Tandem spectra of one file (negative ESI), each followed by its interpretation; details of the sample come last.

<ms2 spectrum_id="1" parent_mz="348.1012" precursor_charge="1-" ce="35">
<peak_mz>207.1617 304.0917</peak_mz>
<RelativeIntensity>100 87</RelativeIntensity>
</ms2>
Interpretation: Ion formula probably C16H18N3O4S-. This scan alone may not settle the call. Much of the strong signal is not assigned to this ion. It comes off at 2947 s.

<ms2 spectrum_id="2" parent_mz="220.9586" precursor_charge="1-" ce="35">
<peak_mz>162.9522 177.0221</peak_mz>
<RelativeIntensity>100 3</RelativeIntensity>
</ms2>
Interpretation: Composition C8H5Cl2O3-; not identified further. What was isolated is the M+2 isotope of that ion. It comes off at 2947 s.

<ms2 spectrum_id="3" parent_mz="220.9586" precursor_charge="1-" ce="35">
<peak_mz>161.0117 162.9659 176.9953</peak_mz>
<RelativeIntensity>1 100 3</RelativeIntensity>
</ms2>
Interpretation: Ion formula probably C8H5Cl2O3-. What was isolated is the M+2 isotope of that ion. It comes off at 2951 s.

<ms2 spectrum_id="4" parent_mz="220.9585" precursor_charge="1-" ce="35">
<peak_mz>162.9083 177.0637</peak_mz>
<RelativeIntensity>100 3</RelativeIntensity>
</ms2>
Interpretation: Ion formula probably C8H5Cl2O3-. What was isolated is the M+2 isotope of that ion. It comes off at 2949 s.

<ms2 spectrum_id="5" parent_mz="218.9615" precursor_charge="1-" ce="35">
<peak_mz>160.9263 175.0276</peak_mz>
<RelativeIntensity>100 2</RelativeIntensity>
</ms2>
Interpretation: Ion formula probably C8H5Cl2O3-. Much of the strong signal is not assigned to this ion. It comes off at 2948 s.

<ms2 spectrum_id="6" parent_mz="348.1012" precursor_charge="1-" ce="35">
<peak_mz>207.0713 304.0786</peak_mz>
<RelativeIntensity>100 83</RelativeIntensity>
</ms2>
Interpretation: Ion formula probably C16H18N3O4S-. This scan alone may not settle the call. It comes off at 2950 s.

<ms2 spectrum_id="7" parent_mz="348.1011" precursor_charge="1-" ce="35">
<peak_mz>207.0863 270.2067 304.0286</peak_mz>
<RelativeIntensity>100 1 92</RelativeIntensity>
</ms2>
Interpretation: [M-H]- of C16H19N3O4S; a weak lead is Ampicillin, CC1(C)SC2C(NC(=O)C(N)c3ccccc3)C(=O)N2C1C(=O)O or something close to it. This scan alone may not settle the call. It comes off at 2949 s.
Candidates for C16H19N3O4S [M-H]-, with the chance of each: Ampicillin, CC1(C)SC2C(NC(=O)C(N)c3ccccc3)C(=O)N2C1C(=O)O, p=68%; Penicillin T, CC1(C)SC2C(NC(=O)Cc3ccc(N)cc3)C(=O)N2C1C(=O)O, p=3%; something else, p=29%
Peak formulas, by exact mass: 207.0863 = C12H15OS-

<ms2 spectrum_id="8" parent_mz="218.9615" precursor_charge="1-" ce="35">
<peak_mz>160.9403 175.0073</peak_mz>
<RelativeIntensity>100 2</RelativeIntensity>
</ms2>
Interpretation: Composition C8H5Cl2O3-; not identified further. This scan alone may not settle the call. Much of the strong signal is not assigned to this ion. It comes off at 2950 s.

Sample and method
Listed for the study as a whole: Jatropha curcas, blank sample
Instrument: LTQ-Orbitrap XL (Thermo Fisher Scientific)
Sample metadata: isolate: KDRI2022_SE15_JC0003; tissue: fruit; dev stage: stage 3
Study: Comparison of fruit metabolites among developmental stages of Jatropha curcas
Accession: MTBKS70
